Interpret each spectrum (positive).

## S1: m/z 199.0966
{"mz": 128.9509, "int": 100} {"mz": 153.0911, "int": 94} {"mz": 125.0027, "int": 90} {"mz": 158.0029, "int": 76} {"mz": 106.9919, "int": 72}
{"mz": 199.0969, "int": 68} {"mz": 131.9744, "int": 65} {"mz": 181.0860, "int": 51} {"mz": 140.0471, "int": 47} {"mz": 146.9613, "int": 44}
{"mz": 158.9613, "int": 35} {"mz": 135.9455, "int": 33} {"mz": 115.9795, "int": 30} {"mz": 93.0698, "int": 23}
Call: Likely formula C10H14O4 ([M+H]+, ion C10H15O4+). Some main peaks are unassigned, so the spectrum may be mixed. It comes off at 2.8 min.

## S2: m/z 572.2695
{"mz": 167.0703, "int": 100} [C9H11O3+] {"mz": 193.0862, "int": 22} [C11H13O3+] {"mz": 163.0753, "int": 22} [C10H11O2+] {"mz": 405.1910, "int": 9} [C22H29O7+] {"mz": 168.0735, "int": 8}
{"mz": 181.0861, "int": 8} [C10H13O3+] {"mz": 161.0596, "int": 7} [C10H9O2+] {"mz": 355.1536, "int": 7} {"mz": 131.0493, "int": 6} [C9H7O+] {"mz": 387.1802, "int": 5}
{"mz": 233.1169, "int": 4} [C14H17O3+] {"mz": 151.0754, "int": 4} {"mz": 187.0758, "int": 4} {"mz": 107.0490, "int": 4}
Call: Tentatively Ssioriside, COc1cc(CC(CO)C(COC2OCC(O)C(O)C2O)Cc2cc(OC)c(O)c(OC)c2)cc(OC)c1O or a related isomer (C27H38O12, [M+NH4]+). Class: Lignan glycosides. It comes off at 2.9 min.
Chance of each structure for C27H38O12 [M+NH4]+: 69% Ssioriside, COc1cc(CC(CO)C(COC2OCC(O)C(O)C2O)Cc2cc(OC)c(O)c(OC)c2)cc(OC)c1O | 31% something else

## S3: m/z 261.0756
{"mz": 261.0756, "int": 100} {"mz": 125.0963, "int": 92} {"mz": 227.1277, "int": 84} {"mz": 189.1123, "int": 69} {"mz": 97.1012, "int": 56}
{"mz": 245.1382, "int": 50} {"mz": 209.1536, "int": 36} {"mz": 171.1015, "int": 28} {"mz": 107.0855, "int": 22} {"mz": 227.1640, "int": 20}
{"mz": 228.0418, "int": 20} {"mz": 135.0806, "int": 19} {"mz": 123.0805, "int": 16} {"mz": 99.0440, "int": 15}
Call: Tentative composition C14H13O5+. A better scan would help confirm this. It comes off at 2.9 min.

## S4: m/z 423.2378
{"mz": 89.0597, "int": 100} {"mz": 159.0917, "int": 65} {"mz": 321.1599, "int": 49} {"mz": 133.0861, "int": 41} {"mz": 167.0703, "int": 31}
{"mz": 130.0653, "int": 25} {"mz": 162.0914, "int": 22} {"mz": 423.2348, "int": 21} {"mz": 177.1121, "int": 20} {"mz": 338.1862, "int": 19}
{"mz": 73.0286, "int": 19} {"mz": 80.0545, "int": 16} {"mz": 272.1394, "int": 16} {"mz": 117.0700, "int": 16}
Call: Low-mass fragments fit 159.0917 C10H11N2+, 133.0861 C6H13O3+, 130.0653 C9H8N+, 117.0700 C9H9+, 89.0597 C4H9O2+, 73.0286 C3H5O2+. Possible markers: 159.0917 (tryptophan immonium), 133.0861 (polyethylene glycol unit), 130.0653 (indole methylene). No confident formula. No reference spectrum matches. It comes off at 3.0 min.

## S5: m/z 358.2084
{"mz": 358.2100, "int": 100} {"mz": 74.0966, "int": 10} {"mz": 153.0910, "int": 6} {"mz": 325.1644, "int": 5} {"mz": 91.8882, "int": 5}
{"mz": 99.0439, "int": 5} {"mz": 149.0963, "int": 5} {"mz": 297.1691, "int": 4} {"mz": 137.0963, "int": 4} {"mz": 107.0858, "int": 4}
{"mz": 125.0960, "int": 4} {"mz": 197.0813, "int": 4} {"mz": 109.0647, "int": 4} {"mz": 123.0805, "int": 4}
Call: Low-mass fragments fit 149.0963 C10H13O+, 137.0963 C9H13O+, 125.0960 C8H13O+, 123.0805 C8H11O+, 109.0647 C7H9O+, 107.0858 C8H11+, 99.0439 C5H7O2+, 74.0966 C4H12N+. No confident formula. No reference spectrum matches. It comes off at 3.0 min.

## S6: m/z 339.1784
{"mz": 339.1778, "int": 100} [C16H28NaO6+ precursor] {"mz": 131.0704, "int": 56} [C6H11O3+] {"mz": 59.0496, "int": 34} [C3H7O+] {"mz": 90.9767, "int": 12} {"mz": 99.0440, "int": 12} [C5H7O2+]
{"mz": 111.0804, "int": 10} [C7H11O+] {"mz": 123.0807, "int": 9} [C8H11O+] {"mz": 103.0754, "int": 9} [C5H11O2+] {"mz": 85.0647, "int": 8} [C5H9O+] {"mz": 164.0706, "int": 8}
{"mz": 153.0909, "int": 8} [C9H13O2+] {"mz": 167.0704, "int": 8} [C9H11O3+] {"mz": 182.0813, "int": 8} {"mz": 107.0857, "int": 7} [C8H11+]
Call: Tentative composition C16H28NaO6+. This ion alone may not settle the call. It comes off at 3.2 min.

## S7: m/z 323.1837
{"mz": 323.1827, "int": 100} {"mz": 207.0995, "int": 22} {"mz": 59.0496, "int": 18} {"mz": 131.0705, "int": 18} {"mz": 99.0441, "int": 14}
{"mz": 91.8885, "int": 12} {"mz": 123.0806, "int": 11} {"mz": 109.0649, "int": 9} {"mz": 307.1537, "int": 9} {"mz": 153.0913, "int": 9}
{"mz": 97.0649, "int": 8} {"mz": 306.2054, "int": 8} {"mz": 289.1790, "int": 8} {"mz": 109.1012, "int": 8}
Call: Low-mass fragments fit 153.0913 C9H13O2+, 131.0705 C6H11O3+, 123.0806 C8H11O+, 109.1012 C8H13+, 109.0649 C7H9O+, 99.0441 C5H7O2+, 97.0649 C6H9O+, 59.0496 C3H7O+. No confident formula. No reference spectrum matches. It comes off at 3.2 min.

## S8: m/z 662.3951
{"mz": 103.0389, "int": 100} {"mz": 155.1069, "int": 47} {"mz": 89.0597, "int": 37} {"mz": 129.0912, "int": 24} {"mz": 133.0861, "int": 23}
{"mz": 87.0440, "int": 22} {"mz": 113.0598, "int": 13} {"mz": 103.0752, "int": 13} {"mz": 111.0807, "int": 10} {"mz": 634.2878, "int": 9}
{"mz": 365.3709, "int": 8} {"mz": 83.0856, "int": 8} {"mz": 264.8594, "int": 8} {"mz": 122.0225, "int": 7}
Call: Candidate ion formulas, none certain: C29H60NO15+, score 0.73. If right, neutral C29H56O15, [M+NH4]+. If C29H60NO15+: assigned ions: 155.1069 C9H15O2+, 133.0861 C6H13O3+, 129.0912 C7H13O2+, 113.0598 C6H9O2+, 111.0807 C7H11O+, 103.0752 C5H11O2+, 103.0389 C4H7O3+, 89.0597 C4H9O2+, 87.0440 C4H7O2+, 83.0856 C6H11+. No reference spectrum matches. It comes off at 3.4 min.

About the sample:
Sample origin: Homo sapiens
Acquired on: Q Exactive
Study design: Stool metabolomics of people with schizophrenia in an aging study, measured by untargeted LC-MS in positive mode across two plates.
Material: stool
Method: positive mode, Q Exactive
Clinical group: schizophrenia
Dataset: Schizophrenia and aging study
